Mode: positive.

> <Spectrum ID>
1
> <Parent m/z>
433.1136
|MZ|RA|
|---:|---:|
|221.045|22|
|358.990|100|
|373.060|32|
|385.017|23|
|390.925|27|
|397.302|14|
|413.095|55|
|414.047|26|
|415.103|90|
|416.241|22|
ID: Best ion formula, uncertain: C21H21O10+. Much of the strong signal is not assigned to this ion. Retention time: 6.6 min.

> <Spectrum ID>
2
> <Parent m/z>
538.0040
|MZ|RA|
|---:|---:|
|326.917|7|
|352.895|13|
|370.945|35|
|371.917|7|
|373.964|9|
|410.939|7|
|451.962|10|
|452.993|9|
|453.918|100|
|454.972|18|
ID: Likely inorganic or metal-containing ion. Estimated probability 0.65. Retention time: 2.7 min.

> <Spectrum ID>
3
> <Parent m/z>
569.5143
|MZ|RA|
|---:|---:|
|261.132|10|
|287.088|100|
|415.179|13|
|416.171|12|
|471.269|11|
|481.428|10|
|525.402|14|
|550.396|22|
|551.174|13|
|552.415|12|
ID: Best ion formula, uncertain: C35H69O5+. Retention time: 13.3 min.

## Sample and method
Organism: Fungi
Instrument: amaZon X
Preparation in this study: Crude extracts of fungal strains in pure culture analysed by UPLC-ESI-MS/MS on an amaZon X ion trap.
Material: crude extract of pure fungal culture
Setting: root endosphere isolate
Method: UPLC-ESI-MS/MS, amaZon X
Title: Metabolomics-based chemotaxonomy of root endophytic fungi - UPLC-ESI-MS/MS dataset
Tags: Endophytes, Fungi
Accession: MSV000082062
